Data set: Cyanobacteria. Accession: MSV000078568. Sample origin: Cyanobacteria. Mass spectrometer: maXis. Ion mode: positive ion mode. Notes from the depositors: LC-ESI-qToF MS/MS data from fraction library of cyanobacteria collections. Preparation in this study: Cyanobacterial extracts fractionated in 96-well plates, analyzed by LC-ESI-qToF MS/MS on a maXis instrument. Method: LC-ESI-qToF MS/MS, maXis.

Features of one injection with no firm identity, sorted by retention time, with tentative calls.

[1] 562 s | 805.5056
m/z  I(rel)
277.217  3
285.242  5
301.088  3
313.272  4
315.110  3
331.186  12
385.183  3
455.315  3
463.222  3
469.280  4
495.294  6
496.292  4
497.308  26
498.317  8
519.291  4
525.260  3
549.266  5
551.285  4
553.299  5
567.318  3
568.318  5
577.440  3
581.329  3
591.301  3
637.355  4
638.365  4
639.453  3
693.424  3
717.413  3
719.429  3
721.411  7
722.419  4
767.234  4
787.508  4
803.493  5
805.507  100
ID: Best ion formula, uncertain: C40H78KO13+. Another ion of the same compound would help confirm this.
Annotated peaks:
  277.217 = C18H29O2+
  285.242 = C17H33O3+
  313.272 = C19H37O3+
  315.110 = C14H19O8+
  331.186 = C15H32KO5+
  455.315 = C24H48KO5+
  519.291 = C24H48KO9+
  549.266 = C24H46KO11+
  551.285 = C24H48KO11+
  553.299 = C24H50KO11+
  567.318 = C25H52KO11+
  577.440 = C37H62KO2+
  581.329 = C26H54KO11+
  637.355 = C29H58KO12+
  639.453 = C35H68KO7+
  693.424 = C33H66KO12+
  717.413 = C35H66KO12+
  719.429 = C35H68KO12+
  721.411 = C34H66KO13+
  805.507 = precursor

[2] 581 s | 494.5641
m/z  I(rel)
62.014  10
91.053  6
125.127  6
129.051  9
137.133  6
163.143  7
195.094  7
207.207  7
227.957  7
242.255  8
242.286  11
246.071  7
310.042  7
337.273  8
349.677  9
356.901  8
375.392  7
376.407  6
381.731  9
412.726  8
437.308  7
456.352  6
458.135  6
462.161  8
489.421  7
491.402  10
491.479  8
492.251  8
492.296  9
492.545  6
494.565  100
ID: Best ion formula, uncertain: C34H72N+. A better scan would help confirm this.

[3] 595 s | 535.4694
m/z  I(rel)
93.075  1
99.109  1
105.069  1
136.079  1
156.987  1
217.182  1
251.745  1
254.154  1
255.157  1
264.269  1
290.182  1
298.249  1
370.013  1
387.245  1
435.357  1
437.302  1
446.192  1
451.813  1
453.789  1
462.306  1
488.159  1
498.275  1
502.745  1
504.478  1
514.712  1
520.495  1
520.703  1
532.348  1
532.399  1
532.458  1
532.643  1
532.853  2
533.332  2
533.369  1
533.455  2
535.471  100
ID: Ion formula C32H64NaO4+; adduct and structure open. Another ion of the same compound would help confirm this.

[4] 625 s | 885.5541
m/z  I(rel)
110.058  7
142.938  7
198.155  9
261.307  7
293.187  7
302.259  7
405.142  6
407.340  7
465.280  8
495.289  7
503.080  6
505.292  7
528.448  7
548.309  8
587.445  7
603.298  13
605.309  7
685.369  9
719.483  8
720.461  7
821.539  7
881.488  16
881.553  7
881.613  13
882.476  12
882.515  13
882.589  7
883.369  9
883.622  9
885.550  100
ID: Best ion formula, uncertain: C55H73N4O6+. Another ion of the same compound would help confirm this.
Annotated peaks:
  302.259 = C19H32N3+
  528.448 = C33H58N3O2+
  603.298 = C37H39N4O4+
  605.309 = C37H41N4O4+
  821.539 = C54H69N4O3+
  885.550 = precursor

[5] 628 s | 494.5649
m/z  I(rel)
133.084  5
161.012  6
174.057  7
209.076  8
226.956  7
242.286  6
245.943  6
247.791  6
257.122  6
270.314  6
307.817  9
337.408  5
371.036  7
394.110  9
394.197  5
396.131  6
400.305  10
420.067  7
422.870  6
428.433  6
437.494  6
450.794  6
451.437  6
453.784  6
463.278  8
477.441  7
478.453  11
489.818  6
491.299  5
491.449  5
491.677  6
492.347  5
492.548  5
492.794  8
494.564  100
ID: Best ion formula, uncertain: C34H72N+. A better scan would help confirm this.

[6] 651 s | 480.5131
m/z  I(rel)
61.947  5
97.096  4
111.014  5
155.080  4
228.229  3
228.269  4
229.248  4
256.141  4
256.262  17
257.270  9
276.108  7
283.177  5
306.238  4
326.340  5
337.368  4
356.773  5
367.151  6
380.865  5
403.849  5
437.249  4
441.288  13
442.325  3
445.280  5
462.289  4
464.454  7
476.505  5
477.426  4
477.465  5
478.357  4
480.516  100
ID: Best ion formula, uncertain: C32H66NO+.

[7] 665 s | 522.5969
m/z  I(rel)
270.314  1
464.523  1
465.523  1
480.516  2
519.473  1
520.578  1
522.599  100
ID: Best ion formula, uncertain: C36H76N+.

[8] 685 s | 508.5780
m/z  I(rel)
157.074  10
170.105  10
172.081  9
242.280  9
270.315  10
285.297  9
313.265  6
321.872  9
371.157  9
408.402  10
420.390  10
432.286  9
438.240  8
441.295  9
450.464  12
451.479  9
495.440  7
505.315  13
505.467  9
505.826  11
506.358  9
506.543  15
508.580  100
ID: Best ion formula, uncertain: C35H74N+. A better scan would help confirm this.

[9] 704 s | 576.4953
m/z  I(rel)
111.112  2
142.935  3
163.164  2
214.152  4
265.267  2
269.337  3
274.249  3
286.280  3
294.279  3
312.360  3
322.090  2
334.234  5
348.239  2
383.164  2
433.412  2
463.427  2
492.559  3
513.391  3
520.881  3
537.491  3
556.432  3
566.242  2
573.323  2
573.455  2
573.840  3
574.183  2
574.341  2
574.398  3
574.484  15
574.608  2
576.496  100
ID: Ion formula C34H67NNaO4+; adduct and structure open. Another ion of the same compound would help confirm this.

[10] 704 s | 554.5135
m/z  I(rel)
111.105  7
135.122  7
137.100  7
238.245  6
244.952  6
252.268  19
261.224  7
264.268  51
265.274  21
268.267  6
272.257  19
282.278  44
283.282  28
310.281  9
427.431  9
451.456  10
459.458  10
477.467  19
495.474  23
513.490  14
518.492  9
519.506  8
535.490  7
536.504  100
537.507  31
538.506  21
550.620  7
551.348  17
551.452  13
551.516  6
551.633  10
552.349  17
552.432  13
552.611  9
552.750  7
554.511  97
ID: Likely the lipid Cer 34:1;O3 (C34H67NO4, [M+H]+).
Annotated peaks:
  252.268 = C17H34N+
  261.224 = C18H29O+
  264.268 = C18H34N+
  272.257 = C16H34NO2+
  282.278 = C18H36NO+
  427.431 = C31H55+
  459.458 = C32H59O+
  477.467 = C32H61O2+
  495.474 = C32H63O3+
  513.490 = C32H65O4+
  518.492 = C34H64NO2+
  536.504 = C34H66NO3+
  554.511 = precursor

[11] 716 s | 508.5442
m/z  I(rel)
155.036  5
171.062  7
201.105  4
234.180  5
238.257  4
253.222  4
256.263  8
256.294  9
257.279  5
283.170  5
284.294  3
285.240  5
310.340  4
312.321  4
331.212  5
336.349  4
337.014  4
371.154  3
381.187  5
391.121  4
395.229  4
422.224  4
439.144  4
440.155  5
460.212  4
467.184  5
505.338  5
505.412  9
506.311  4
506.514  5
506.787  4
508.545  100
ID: Best ion formula, uncertain: C34H70NO+. A better scan would help confirm this.

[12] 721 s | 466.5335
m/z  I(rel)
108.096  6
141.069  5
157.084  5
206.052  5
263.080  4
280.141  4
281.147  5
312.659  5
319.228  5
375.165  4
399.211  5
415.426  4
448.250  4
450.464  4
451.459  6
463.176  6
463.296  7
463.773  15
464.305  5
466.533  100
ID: Best ion formula, uncertain: C32H68N+. A better scan would help confirm this.

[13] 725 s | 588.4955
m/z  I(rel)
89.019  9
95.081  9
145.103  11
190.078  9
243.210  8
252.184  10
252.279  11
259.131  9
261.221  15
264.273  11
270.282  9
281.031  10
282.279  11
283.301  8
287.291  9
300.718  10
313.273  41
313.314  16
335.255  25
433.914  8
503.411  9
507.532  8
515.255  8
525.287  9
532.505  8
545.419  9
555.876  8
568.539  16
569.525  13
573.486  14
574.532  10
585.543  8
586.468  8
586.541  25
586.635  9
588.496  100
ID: Best ion formula, uncertain: C35H67NNaO4+. Another ion of the same compound would help confirm this.

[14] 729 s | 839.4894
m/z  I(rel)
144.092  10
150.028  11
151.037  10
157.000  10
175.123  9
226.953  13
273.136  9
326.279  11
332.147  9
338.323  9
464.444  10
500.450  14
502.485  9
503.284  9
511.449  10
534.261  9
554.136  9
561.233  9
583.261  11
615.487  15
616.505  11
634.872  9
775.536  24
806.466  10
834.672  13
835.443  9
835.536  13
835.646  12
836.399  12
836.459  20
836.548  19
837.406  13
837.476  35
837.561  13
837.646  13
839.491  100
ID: Best ion formula, uncertain: C46H72NaO12+. A better scan would help confirm this.
